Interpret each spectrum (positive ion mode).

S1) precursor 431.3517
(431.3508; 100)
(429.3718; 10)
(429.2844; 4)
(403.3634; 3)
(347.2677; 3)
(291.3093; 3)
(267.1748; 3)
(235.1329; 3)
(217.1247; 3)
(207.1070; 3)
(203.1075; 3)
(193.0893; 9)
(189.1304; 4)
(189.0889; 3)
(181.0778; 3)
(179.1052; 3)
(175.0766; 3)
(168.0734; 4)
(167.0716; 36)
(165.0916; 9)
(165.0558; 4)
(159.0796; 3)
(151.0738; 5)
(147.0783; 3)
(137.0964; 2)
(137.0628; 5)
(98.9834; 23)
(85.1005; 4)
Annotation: Best ion formula, uncertain: C28H47O3+. This scan alone may not settle the call. Elutes at 9.2 min.

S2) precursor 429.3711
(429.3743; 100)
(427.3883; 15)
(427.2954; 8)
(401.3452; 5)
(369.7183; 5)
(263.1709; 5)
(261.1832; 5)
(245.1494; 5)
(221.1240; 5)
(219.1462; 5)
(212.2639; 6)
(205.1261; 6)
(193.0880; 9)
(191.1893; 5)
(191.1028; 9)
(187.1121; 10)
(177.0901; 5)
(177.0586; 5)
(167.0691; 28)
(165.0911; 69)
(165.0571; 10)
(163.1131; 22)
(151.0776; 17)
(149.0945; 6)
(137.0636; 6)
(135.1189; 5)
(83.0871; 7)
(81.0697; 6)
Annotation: Ion formula C29H49O2+; adduct and structure open. This scan alone may not settle the call. Elutes at 9.3 min.

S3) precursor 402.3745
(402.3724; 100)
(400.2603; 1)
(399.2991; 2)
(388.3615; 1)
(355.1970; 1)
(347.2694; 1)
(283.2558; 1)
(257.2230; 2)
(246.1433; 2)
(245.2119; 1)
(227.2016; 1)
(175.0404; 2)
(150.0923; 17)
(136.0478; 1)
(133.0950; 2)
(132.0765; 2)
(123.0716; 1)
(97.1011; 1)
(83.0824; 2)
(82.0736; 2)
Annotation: Best ion formula, uncertain: C27H48NO+. This scan alone may not settle the call. Elutes at 9.1 min.

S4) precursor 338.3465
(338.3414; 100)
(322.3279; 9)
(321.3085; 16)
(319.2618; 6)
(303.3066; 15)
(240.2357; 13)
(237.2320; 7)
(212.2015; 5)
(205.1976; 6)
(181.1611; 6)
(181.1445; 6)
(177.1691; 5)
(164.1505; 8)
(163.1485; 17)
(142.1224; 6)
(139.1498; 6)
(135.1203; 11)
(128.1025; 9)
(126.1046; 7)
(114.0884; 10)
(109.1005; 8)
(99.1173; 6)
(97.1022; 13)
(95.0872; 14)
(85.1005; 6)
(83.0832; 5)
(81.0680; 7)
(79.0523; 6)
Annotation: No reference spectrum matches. Formula: undetermined. Fragments with one fitting formula: 109.1005 C8H13+, 99.1173 C7H15+, 85.1005 C6H13+. Elutes at 9.2 min.

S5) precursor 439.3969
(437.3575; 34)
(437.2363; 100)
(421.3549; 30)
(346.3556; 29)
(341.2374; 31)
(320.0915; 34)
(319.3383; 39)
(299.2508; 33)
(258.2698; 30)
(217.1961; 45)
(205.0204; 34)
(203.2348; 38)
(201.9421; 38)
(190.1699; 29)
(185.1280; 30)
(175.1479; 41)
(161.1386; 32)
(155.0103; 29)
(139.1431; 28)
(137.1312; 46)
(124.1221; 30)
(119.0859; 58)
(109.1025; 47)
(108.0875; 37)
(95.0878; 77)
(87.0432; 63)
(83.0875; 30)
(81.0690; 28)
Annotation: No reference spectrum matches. Formula: undetermined. Fragments with one fitting formula: 161.1386 C6H17N4O+, 119.0859 C9H11+, 87.0432 C4H7O2+, 81.0690 C6H9+. Elutes at 8.9 min.

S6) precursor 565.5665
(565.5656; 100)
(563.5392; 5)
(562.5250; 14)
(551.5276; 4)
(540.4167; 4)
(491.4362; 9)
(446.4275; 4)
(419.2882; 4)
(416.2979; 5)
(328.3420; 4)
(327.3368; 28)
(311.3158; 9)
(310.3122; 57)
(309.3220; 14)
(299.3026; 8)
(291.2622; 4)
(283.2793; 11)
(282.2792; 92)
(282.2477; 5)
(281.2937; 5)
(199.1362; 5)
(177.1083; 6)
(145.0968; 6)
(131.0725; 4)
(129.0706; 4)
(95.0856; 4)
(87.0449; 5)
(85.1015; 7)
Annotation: [M+H]+ of C36H72N2O2; probably N-[2-(hexadecanoylamino)ethyl]octadecanamide, CCCCCCCCCCCCCCCCCC(=O)NCCNC(=O)CCCCCCCCCCCCCCC or a near isomer. This scan alone may not settle the call. Estimated probability 0.74. Elutes at 9.0 min.
Ranked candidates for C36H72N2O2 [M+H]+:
74% N-[2-(hexadecanoylamino)ethyl]octadecanamide, CCCCCCCCCCCCCCCCCC(=O)NCCNC(=O)CCCCCCCCCCCCCCC
26% something else

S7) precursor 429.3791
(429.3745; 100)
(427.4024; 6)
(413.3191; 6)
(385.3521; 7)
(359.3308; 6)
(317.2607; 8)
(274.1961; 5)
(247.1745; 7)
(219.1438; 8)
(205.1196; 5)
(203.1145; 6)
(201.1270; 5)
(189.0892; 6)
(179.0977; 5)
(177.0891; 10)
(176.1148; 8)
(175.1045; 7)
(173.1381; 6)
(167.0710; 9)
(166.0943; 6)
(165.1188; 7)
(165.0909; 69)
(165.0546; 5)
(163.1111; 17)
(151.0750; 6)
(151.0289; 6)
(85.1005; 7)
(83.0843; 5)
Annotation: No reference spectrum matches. Formula: undetermined. Fragments with one fitting formula: 85.1005 C6H13+, 83.0843 C6H11+. Elutes at 9.3 min.

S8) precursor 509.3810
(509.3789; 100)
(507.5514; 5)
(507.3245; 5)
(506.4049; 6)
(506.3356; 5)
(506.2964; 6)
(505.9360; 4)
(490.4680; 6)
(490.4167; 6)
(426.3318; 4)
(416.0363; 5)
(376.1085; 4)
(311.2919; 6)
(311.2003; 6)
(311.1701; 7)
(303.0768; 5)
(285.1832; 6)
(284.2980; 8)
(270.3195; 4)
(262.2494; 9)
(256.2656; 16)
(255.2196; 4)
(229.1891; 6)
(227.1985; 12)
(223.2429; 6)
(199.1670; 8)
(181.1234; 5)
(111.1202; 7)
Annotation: Best ion formula, uncertain: C30H53O6+. This scan alone may not settle the call. Elutes at 8.9 min.

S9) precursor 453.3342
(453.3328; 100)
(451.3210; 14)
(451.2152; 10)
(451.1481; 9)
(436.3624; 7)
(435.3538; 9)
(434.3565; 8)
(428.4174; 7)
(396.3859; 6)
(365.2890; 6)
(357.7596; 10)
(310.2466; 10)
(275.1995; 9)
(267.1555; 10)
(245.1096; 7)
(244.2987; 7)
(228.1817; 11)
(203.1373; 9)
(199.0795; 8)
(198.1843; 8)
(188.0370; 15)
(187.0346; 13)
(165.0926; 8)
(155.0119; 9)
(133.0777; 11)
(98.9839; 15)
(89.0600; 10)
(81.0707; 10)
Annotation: Best ion formula, uncertain: C28H46NaO3+. Another ion of the same compound would help confirm this. Elutes at 9.2 min.

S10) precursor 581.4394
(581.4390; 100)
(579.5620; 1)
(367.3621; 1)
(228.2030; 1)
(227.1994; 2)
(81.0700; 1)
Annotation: Peaks explained: 227.1994 C14H27O2+, 81.0700 C6H9+. C32H62NaO7+; most likely C32H62O7 as [M+Na]+. No structure assigned. Elutes at 9.2 min.

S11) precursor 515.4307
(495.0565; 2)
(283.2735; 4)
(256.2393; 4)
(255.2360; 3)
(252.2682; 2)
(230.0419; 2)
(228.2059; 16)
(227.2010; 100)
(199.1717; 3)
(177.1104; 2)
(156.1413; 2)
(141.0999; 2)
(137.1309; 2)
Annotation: Best ion formula, uncertain: C30H59O6+. This scan alone may not settle the call. Estimated probability 0.87. Elutes at 9.3 min.
Ranked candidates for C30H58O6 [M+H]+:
12% 2-[2-(2-dodecanoyloxyethoxy)ethoxy]ethyl dodecanoate, CCCCCCCCCCCC(=O)OCCOCCOCCOC(=O)CCCCCCCCCCC
88% something else

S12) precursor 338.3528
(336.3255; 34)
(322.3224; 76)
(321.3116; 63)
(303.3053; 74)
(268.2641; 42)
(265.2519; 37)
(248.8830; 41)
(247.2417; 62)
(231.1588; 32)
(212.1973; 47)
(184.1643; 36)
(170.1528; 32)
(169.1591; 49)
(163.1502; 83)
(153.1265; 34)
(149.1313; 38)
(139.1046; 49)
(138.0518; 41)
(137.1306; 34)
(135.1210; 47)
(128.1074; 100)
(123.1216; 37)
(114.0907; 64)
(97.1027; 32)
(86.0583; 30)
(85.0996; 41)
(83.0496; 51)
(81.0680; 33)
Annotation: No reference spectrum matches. Formula: undetermined. Fragments with one fitting formula: 128.1074 C7H14NO+, 83.0496 C5H7O+. Elutes at 9.1 min.

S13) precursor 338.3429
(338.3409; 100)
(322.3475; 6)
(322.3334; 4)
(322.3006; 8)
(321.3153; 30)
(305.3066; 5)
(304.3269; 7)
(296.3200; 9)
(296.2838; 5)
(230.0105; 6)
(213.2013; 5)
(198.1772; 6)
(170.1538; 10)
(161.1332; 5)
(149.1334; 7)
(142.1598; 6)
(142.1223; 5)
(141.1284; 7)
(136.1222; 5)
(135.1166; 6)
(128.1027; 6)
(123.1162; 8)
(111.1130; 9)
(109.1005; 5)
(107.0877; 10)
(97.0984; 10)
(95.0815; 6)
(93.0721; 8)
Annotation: Main product ions: 321.3153 C22H41O+, 170.1538 C10H20NO+, 135.1166 C10H15+, 123.1162 C9H15+. Tentatively the lipid FA 22:1 amide (C22H43NO, [M+H]+). Elutes at 9.2 min.

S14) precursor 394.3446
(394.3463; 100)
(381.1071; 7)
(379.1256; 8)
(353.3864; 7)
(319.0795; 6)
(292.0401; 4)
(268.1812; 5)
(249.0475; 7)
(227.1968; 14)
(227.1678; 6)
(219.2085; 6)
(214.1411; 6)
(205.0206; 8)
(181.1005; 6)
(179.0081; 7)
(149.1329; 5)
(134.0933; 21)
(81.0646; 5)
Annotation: Ion formula C28H44N+; adduct and structure open. This scan alone may not settle the call. Elutes at 9.1 min.

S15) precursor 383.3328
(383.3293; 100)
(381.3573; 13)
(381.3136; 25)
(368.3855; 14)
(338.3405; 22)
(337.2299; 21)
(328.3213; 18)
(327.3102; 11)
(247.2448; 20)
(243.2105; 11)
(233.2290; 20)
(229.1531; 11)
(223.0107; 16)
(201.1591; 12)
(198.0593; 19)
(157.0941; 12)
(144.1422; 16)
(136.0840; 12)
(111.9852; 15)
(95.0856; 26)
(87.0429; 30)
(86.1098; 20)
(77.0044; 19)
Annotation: Best ion formula, uncertain: C27H43O+. This scan alone may not settle the call. Elutes at 9.2 min.

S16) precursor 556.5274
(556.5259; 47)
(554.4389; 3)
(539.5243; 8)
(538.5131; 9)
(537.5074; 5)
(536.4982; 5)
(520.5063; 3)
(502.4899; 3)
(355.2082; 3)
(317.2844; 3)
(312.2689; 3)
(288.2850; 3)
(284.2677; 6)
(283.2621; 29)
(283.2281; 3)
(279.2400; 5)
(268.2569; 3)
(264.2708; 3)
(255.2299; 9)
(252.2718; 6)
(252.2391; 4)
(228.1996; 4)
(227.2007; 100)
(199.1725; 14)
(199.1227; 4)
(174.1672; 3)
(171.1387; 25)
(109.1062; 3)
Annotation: Ion formula C34H70NO4+; adduct and structure open. This scan alone may not settle the call. Estimated probability 0.96. Elutes at 9.3 min.

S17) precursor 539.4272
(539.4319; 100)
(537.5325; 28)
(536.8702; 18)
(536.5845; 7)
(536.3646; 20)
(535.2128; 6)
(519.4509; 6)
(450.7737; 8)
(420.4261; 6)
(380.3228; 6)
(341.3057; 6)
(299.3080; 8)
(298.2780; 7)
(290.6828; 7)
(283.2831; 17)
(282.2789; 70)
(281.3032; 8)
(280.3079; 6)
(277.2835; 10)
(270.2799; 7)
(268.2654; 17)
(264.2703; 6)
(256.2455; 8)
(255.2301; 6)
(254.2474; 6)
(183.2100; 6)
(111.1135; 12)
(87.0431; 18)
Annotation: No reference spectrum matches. Formula: undetermined. Fragments with one fitting formula: 87.0431 C4H7O2+. Elutes at 9.2 min.

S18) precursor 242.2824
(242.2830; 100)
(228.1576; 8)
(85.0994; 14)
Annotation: Ion formula C16H36N+; adduct and structure open. This scan alone may not settle the call. Elutes at 9.2 min.

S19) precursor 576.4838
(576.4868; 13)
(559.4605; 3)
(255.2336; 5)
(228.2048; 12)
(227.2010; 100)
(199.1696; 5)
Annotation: Peaks explained: 227.2010 C14H27O2+, 199.1696 C12H23O2+. Tentatively CCCCCCCCCCCC(=O)OCCOCCOCCOCCOC(=O)CCCCCCCCCCC or a related isomer (C32H62O7, [M+NH4]+). Estimated probability 0.66. Elutes at 9.3 min.
Ranked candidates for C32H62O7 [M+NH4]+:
66% CCCCCCCCCCCC(=O)OCCOCCOCCOCCOC(=O)CCCCCCCCCCC
34% something else

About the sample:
Species: Homo sapiens
Acquired on: maXis
Study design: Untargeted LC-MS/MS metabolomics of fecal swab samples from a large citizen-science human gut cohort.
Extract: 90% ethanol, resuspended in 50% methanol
Material: feces
Project: AmericanGut3K dataset
Keywords: Fecal
